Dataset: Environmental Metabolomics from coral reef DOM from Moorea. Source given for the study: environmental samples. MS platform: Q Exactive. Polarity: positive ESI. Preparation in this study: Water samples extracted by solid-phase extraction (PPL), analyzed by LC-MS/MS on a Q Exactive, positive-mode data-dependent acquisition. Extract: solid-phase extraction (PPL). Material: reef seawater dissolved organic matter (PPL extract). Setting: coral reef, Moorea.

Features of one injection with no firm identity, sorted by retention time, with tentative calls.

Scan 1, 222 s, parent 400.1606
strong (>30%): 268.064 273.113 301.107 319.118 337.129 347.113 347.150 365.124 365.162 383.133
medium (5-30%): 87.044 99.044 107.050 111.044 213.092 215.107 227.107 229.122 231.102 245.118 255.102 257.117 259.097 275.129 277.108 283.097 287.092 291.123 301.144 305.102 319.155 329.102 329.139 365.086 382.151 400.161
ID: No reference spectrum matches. Formula: undetermined. By mass alone: 111.044 C6H7O2+, 107.050 C7H7O+, 99.044 C5H7O2+, 87.044 C4H7O2+.

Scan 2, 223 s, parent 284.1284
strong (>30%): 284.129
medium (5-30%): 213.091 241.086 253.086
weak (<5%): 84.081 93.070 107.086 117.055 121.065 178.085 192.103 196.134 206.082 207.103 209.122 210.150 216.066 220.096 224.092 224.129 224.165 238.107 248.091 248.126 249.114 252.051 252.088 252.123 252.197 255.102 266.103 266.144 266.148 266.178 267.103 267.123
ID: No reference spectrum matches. Formula: undetermined. By mass alone: 84.081 C5H10N+.

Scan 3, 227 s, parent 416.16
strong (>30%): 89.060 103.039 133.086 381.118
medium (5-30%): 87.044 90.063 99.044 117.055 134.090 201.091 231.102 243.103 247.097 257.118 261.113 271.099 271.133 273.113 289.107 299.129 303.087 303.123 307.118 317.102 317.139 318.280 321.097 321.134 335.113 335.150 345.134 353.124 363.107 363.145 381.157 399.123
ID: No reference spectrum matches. Formula: undetermined. By mass alone: 133.086 C6H13O3+, 117.055 C5H9O3+, 103.039 C4H7O3+, 89.060 C4H9O2+, 87.044 C4H7O2+.

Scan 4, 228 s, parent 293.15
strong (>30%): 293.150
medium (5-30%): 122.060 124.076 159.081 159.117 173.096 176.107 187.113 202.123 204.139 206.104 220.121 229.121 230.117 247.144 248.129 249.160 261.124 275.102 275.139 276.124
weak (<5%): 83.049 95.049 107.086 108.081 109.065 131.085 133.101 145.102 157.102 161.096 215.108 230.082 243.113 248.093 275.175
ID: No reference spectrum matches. Formula: undetermined. By mass alone: 159.117 C12H15+, 131.085 C10H11+, 124.076 C7H10NO+, 122.060 C7H8NO+, 109.065 C7H9O+.

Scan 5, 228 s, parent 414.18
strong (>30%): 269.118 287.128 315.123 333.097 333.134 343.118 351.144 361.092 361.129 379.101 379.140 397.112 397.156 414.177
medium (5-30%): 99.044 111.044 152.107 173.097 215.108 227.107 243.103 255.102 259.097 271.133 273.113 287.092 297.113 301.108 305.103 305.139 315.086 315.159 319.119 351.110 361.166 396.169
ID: Likely metal adduct ion.

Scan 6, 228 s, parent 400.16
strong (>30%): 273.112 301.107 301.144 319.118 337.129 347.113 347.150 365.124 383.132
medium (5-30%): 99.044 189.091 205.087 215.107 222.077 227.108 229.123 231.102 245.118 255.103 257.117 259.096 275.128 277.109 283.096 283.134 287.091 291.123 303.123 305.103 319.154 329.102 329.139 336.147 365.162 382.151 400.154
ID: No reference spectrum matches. Formula: undetermined. By mass alone: 99.044 C5H7O2+.

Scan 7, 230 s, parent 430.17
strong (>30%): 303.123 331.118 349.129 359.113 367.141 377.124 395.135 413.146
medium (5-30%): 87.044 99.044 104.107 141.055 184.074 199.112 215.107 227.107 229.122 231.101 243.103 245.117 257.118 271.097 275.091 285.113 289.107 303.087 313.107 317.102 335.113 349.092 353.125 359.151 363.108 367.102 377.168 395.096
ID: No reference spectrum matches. Formula: undetermined. By mass alone: 141.055 C7H9O3+, 104.107 C5H14NO+, 99.044 C5H7O2+, 87.044 C4H7O2+.

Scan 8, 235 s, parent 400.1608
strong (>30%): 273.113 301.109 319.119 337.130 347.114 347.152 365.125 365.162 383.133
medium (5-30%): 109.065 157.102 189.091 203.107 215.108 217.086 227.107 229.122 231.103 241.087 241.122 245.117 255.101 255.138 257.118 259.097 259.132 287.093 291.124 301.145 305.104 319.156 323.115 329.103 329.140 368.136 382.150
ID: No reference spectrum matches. Formula: undetermined. By mass alone: 157.102 C12H13+, 109.065 C7H9O+.

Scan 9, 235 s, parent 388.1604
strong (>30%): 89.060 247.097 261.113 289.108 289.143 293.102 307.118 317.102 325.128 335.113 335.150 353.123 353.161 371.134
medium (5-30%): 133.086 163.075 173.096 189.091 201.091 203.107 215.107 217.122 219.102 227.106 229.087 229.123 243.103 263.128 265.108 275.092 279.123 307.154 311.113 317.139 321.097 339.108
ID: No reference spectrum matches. Formula: undetermined. By mass alone: 133.086 C6H13O3+, 89.060 C4H9O2+.

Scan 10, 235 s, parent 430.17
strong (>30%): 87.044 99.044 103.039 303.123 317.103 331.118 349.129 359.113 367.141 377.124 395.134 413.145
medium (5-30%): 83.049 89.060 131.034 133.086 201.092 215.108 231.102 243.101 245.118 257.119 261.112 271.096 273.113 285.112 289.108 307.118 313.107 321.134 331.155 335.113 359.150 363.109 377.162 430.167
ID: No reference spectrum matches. Formula: undetermined. By mass alone: 131.034 C5H7O4+, 103.039 C4H7O3+, 99.044 C5H7O2+, 89.060 C4H9O2+, 87.044 C4H7O2+.

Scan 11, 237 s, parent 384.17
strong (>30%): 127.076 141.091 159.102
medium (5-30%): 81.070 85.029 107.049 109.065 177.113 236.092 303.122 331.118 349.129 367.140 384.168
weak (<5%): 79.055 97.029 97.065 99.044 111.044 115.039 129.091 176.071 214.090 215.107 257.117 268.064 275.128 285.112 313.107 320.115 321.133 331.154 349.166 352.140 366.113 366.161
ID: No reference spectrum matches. Formula: undetermined. By mass alone: 159.102 C8H15O3+, 141.091 C8H13O2+, 127.076 C7H11O2+, 107.049 C7H7O+, 81.070 C6H9+.

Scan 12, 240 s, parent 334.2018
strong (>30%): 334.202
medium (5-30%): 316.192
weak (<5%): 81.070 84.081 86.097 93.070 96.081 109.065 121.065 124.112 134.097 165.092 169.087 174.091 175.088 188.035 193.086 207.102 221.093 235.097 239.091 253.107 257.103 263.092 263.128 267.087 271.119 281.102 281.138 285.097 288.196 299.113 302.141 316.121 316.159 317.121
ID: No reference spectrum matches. Formula: undetermined. By mass alone: 169.087 C9H13O3+, 165.092 C10H13O2+, 134.097 C9H12N+, 124.112 C8H14N+, 84.081 C5H10N+.

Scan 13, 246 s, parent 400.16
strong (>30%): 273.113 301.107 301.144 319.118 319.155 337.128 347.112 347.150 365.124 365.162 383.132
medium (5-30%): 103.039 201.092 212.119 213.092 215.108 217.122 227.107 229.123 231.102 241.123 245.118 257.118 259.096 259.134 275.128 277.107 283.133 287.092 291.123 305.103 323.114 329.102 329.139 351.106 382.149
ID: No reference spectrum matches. Formula: undetermined. By mass alone: 103.039 C4H7O3+.

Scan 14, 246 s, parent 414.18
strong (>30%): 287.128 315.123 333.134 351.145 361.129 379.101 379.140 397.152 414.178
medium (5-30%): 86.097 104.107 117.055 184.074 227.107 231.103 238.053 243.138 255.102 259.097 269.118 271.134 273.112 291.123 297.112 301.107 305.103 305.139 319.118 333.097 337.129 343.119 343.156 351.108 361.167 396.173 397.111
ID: Likely metal adduct ion.

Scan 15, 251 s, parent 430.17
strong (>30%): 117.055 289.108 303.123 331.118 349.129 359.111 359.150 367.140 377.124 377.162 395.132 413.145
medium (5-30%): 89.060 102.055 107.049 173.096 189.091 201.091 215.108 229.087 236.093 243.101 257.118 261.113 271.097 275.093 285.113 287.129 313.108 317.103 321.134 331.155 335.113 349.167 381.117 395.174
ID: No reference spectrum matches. Formula: undetermined. By mass alone: 117.055 C5H9O3+, 107.049 C7H7O+, 102.055 C4H8NO2+, 89.060 C4H9O2+.

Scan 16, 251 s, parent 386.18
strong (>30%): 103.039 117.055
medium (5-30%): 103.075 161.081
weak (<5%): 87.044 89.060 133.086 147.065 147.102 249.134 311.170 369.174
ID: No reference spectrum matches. Formula: undetermined. By mass alone: 161.081 C7H13O4+, 117.055 C5H9O3+, 103.075 C5H11O2+, 103.039 C4H7O3+.
